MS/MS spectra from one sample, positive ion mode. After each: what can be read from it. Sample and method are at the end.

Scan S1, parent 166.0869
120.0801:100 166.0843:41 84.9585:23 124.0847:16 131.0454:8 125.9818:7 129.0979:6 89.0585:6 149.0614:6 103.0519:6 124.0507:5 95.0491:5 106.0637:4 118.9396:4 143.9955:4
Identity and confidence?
Likely Phenylalanine, NC(Cc1ccccc1)C(=O)O (C9H11NO2, [M+H]+). A better scan would help confirm this. Retention 0.9 min.
Fragment ions: 95.0491 C6H7O+ (C3H5NO lost); 120.0801 C8H10N+ phenylalanine immonium; 166.0843 precursor
Structure candidates for C9H11NO2 [M+H]+, most likely first: 0.77 Phenylalanine, NC(Cc1ccccc1)C(=O)O; 0.23 not listed

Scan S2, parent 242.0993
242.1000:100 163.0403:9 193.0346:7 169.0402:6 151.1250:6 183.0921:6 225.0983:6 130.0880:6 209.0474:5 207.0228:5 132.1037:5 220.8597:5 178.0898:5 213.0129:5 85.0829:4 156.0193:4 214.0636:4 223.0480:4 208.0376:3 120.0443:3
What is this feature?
Ion formula probably C9H17NNaO5+. This ion alone may not settle the call. Retention 1.4 min.

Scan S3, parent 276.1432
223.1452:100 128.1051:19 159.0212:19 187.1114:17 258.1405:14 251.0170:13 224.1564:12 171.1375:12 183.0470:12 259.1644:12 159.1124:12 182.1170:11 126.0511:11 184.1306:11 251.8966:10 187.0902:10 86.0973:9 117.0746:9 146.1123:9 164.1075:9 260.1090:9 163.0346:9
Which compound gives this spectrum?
Ion formula probably C12H22NO6+. A better scan would help confirm this. Some main peaks are unassigned, so the spectrum may be mixed. Retention 0.6 min.

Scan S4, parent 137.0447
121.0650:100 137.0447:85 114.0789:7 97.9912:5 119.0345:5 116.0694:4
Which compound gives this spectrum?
Composition C4H9O5+; not identified further. A better scan would help confirm this. Some main peaks are unassigned, so the spectrum may be mixed. Retention 0.6 min.

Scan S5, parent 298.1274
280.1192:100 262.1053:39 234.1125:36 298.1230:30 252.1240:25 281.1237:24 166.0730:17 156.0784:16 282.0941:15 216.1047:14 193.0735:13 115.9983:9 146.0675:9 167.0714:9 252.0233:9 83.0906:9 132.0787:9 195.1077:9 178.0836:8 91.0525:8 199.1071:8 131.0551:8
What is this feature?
Ion formula probably C14H20NO6+. A better scan would help confirm this. Retention 1.2 min.

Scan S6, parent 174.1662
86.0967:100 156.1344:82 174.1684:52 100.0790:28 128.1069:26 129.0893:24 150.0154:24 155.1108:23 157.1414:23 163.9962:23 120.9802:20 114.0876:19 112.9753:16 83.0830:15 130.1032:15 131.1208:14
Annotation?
No annotation. Retention 1.2 min.

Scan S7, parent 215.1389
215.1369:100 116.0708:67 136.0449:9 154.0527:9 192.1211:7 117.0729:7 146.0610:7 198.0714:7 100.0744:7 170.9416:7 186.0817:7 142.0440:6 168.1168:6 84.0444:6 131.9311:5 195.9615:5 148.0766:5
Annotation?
Likely formula C10H18N2O3 ([M+H]+, ion C10H19N2O3+). Retention 1.2 min.
Fragment ions: 84.0444 C4H6NO+; 100.0744 C5H10NO+; 116.0708 C5H10NO2+ (C5H9NO lost); 215.1369 precursor
Structure candidates for C10H18N2O3 [M+H]+, most likely first: 0.25 Valylproline, CC(C)C(N)C(=O)N1CCCC1C(=O)O; 0.75 not listed

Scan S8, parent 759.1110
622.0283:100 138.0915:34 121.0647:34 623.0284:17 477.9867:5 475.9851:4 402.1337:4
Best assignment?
By mass alone: 138.0915 C8H12NO+, 121.0647 C8H9O+. Retention 0.6 min.

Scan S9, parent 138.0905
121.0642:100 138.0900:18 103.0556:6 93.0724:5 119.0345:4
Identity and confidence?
Composition C8H12NO+; not identified further. A better scan would help confirm this. Retention 0.6 min.
Fragment ions: 121.0642 C8H9O+ (NH3 lost); 138.0900 precursor

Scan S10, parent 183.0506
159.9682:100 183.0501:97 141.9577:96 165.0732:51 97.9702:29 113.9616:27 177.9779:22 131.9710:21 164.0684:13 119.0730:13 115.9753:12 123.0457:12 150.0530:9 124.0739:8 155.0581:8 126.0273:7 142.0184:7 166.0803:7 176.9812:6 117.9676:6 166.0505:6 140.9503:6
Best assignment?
Likely inorganic or metal-containing ion. Retention 0.7 min.

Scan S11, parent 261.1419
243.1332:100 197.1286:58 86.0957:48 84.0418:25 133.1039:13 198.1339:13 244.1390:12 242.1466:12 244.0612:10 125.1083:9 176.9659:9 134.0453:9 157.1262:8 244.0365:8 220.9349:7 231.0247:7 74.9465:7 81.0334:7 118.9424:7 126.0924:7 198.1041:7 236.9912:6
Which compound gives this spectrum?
By mass alone: 86.0957 C5H12N+. Often a marker: 86.0957 (leucine or isoleucine immonium); isomers are possible. Retention 1.4 min.

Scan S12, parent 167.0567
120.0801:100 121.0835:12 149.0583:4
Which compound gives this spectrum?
Ion formula probably C6H7N4O2+. This spectrum alone may not be enough to confirm it. Some main peaks are unassigned, so the spectrum may be mixed. Retention 1.1 min.

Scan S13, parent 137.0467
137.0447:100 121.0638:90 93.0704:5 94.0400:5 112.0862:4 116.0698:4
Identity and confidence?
Composition C5H5N4O+; not identified further. A better scan would help confirm this. Retention 0.6 min.

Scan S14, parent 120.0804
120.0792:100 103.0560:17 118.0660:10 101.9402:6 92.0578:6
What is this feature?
Composition C8H10N+; not identified further. Retention 0.9 min.

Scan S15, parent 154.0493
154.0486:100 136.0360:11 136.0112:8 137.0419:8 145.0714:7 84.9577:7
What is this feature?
Ion formula probably C7H8NO3+. Retention 1.2 min.

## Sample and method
Source: Homo sapiens
Acquired on: maXis impact HD
Method: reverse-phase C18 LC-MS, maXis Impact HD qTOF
Extract: 90% ethanol-water
Material: stool (fecal swab)
Project: American Gut Phase 1 - Metabolomics
Tags: human, stool, fecal, metabolome
Accession: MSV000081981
